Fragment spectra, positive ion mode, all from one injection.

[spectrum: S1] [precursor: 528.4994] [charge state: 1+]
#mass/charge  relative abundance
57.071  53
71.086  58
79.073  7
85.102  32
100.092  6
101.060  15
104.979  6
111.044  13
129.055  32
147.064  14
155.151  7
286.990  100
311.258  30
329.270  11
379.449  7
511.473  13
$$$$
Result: Likely formula C32H62O4 ([M+NH4]+, ion C32H66NO4+). Class: Fatty Acyls. RT = 1.5 min.
Possible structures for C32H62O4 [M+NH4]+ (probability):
- bis(11-methyldodecyl) hexanedioate, CC(C)CCCCCCCCCCOC(=O)CCCCC(=O)OCCCCCCCCCCC(C)C: 0.23
- ditridecyl hexanedioate, CCCCCCCCCCCCCOC(=O)CCCCC(=O)OCCCCCCCCCCCCC: 0.06
- bis(3-butylnonyl) hexanedioate, CCCCCCC(CCCC)CCOC(=O)CCCCC(=O)OCCC(CCCC)CCCCCC: 0.05
- other: 0.66
Assigned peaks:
- 511.473 = C32H63O4+ loss of NH3
- 329.270 = C19H37O4+ loss of C13H29N
- 129.055 = C6H9O3+
- 111.044 = C6H7O2+
- 101.060 = C5H9O2+
- 85.102 = C6H13+
- 71.086 = C5H11+
- 57.071 = C4H9+

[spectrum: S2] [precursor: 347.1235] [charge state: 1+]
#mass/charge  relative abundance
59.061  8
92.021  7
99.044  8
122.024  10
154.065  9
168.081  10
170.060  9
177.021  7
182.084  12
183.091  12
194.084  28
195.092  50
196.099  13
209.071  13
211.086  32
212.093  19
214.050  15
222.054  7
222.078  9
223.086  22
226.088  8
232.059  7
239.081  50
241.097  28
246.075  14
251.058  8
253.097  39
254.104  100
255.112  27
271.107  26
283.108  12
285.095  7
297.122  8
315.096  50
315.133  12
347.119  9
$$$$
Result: [M+H]+ of C17H18N2O6; best candidate, uncertain: Nifedipine, COC(=O)C1=C(C)NC(C)=C(C(=O)OC)C1c1ccccc1[N+](=O)[O-]. RT = 1.8 min

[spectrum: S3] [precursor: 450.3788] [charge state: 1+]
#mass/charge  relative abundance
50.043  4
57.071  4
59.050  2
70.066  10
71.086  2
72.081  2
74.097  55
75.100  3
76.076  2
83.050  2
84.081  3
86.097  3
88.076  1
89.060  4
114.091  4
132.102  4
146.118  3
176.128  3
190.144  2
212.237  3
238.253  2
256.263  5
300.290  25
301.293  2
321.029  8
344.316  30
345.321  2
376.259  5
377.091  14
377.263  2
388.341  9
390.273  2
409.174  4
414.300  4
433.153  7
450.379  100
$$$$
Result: Likely formula C24H51NO6 ([M+H]+, ion C24H52NO6+). RT = 2.2 min

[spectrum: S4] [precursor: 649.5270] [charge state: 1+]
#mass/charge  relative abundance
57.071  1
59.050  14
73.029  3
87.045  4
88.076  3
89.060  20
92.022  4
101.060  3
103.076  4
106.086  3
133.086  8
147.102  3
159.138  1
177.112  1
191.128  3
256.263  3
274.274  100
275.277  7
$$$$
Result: Low-mass fragments fit 133.086 C6H13O3+, 89.060 C4H9O2+. Commonly read as 89.060 (polyethylene glycol unit), though other structures fit. Formula: undetermined. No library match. RT = 2.2 min

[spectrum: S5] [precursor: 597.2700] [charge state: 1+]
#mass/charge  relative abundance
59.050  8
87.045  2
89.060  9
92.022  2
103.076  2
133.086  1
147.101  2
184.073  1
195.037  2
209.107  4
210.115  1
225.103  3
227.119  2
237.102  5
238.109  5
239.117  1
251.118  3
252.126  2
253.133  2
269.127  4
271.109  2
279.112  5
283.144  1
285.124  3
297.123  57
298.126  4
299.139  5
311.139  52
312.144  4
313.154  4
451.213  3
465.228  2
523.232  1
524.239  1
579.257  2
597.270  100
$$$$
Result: Best ion formula, uncertain: C34H37N4O6+. RT = 2.3 min.
Assigned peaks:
- 597.270 = precursor
- 465.228 = C28H33O6+ loss of C6H4N4
- 311.139 = C18H19N2O3+
- 299.139 = C17H19N2O3+
- 297.123 = C17H17N2O3+
- 285.124 = C16H17N2O3+
- 251.118 = C16H15N2O+
- 237.102 = C15H13N2O+
- 225.103 = C14H13N2O+
- 59.050 = C3H7O+

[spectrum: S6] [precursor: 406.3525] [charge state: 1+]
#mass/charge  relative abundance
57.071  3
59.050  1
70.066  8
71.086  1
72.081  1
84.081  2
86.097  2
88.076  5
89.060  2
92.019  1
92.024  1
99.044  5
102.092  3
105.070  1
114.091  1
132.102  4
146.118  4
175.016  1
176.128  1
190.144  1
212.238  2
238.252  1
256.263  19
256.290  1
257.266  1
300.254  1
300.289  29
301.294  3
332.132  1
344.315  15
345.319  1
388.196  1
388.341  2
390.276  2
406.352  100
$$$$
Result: The ion is C22H48NO5+. RT = 2.3 min

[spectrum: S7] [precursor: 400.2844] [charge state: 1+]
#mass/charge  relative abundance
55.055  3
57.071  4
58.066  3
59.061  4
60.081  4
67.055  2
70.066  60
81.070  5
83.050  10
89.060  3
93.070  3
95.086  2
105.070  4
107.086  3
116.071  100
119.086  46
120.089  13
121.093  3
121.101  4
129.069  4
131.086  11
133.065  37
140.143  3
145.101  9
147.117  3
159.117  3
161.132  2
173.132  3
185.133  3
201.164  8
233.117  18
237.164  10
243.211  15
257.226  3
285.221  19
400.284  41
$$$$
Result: Formula candidates: C25H38NO3+ (score 0.88, explains 78%). Top candidate: [M+H]+ of C25H37NO3. If C25H38NO3+: fragments: 285.221 C20H29O+, 243.211 C18H27+, 237.164 C18H21+, 233.117 C14H17O3+, 201.164 C15H21+, 145.101 C11H13+, 133.065 C9H9O+, 131.086 C10H11+, 129.069 C10H9+, 119.086 C9H11+, 116.071 C5H10NO2+, 83.050 C5H7O+, 81.070 C6H9+, 70.066 C4H8N+, 60.081 C3H10N+. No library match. RT = 2.7 min

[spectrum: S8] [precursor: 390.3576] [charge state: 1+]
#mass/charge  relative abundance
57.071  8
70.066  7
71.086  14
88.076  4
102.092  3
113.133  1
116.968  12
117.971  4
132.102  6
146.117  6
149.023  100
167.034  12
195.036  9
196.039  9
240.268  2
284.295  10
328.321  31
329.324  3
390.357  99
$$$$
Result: The ion is C22H48NO4+. RT = 2.8 min

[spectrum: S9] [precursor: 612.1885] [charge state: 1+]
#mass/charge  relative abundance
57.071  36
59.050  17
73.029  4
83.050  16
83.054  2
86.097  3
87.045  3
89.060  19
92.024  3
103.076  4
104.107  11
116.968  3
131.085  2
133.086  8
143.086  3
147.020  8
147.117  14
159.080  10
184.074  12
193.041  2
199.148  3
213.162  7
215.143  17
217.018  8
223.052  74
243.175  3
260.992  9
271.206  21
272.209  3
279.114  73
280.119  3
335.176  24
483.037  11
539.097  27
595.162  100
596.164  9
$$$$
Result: Low-mass fragments fit 147.117 C11H15+, 104.107 C5H14NO+, 89.060 C4H9O2+. Commonly read as 89.060 (polyethylene glycol unit), though other structures fit. Formula: undetermined. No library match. RT = 2.8 min

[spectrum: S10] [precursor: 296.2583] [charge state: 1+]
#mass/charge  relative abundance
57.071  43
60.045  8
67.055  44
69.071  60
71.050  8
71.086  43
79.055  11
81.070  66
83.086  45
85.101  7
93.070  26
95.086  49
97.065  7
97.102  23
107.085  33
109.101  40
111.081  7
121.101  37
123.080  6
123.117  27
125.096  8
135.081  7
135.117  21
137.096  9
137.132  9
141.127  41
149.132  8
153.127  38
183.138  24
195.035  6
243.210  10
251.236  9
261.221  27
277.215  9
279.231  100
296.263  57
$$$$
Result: Mass differences fit H2O + NH3 to 261.221. Low-mass fragments fit 137.132 C10H17+, 135.117 C10H15+, 125.096 C8H13O+, 123.117 C9H15+, 123.080 C8H11O+, 121.101 C9H13+, 111.081 C7H11O+, 109.101 C8H13+, 107.085 C8H11+, 97.102 C7H13+, 97.065 C6H9O+, 95.086 C7H11+, 93.070 C7H9+, 85.101 C6H13+, 83.086 C6H11+, 81.070 C6H9+, 79.055 C6H7+, 71.086 C5H11+, 71.050 C4H7O+, 69.071 C5H9+, 67.055 C5H7+, 60.045 C2H6NO+. Formula: undetermined. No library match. RT = 2.9 min

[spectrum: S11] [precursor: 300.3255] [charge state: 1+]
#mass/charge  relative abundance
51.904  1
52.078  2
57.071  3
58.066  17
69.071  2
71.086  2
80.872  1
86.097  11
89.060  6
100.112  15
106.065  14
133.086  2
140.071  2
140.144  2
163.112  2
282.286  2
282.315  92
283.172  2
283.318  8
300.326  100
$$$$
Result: Likely formula C19H41NO ([M+H]+, ion C19H42NO+). RT = 3.1 min

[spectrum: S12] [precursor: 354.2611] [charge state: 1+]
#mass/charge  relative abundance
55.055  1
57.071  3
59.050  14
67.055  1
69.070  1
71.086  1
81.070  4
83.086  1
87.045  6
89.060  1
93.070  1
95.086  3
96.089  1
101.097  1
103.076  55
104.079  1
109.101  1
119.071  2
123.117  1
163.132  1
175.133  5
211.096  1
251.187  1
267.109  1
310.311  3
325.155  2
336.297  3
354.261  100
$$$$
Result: Likely formula C18H37NO4 ([M+Na]+, ion C18H37NNaO4+). Class: Carboxylic acids and derivatives. This ion alone may not settle the call. RT = 4.2 min.
Assigned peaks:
- 354.261 = precursor
- 175.133 = C9H19O3+ loss of C9H18NNaO
- 103.076 = C5H11O2+
- 95.086 = C7H11+
- 87.045 = C4H7O2+
- 81.070 = C6H9+
- 59.050 = C3H7O+
- 57.071 = C4H9+

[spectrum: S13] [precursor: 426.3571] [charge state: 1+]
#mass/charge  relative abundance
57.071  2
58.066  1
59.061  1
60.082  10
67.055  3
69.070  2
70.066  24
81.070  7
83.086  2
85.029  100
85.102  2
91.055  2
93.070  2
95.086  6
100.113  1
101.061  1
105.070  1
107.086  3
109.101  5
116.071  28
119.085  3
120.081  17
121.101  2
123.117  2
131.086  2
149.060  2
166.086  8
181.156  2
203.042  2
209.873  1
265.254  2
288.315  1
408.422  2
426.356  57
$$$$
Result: Formula candidates: C25H48NO4+ (score 0.89, explains 86%). Top candidate: [M+H]+ of C25H47NO4. If C25H48NO4+: main product ions: 166.086 C9H12NO2+, 120.081 C8H10N+, 116.071 C5H10NO2+, 109.101 C8H13+, 95.086 C7H11+, 85.029 C4H5O2+, 81.070 C6H9+, 70.066 C4H8N+, 60.082 C3H10N+. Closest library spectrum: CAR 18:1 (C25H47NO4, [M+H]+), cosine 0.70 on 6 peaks; too weak to name it. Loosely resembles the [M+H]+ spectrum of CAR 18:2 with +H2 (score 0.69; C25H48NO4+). RT = 4.3 min

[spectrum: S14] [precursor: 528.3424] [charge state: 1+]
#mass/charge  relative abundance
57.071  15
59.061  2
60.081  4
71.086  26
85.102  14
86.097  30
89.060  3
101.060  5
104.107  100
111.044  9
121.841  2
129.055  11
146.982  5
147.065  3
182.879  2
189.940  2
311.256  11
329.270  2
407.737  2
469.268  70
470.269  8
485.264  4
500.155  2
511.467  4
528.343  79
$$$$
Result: Likely the lipid LPC O-18:2 (C26H52NO6P, [M+Na]+). RT = 4.4 min.
Assigned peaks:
- 528.343 = precursor
- 311.256 = C17H36NaO3+
- 146.982 = C2H5NaO4P+
- 129.055 = C6H9O3+
- 111.044 = C6H7O2+
- 104.107 = C5H14NO+
- 101.060 = C5H9O2+
- 86.097 = C5H12N+
- 85.102 = C6H13+
- 71.086 = C5H11+
- 60.081 = C3H10N+
- 57.071 = C4H9+

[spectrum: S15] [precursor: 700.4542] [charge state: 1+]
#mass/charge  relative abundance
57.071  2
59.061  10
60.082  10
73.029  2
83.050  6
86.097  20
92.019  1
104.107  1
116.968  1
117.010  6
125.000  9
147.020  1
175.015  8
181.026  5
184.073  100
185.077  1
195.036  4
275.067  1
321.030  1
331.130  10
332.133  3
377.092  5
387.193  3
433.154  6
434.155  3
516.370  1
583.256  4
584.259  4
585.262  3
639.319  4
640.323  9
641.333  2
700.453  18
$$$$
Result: Low-mass fragments fit 86.097 C5H12N+, 83.050 C5H7O+. Formula: undetermined. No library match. RT = 4.9 min

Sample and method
Source: Homo sapiens
MS platform: Q-Exactive MS
Study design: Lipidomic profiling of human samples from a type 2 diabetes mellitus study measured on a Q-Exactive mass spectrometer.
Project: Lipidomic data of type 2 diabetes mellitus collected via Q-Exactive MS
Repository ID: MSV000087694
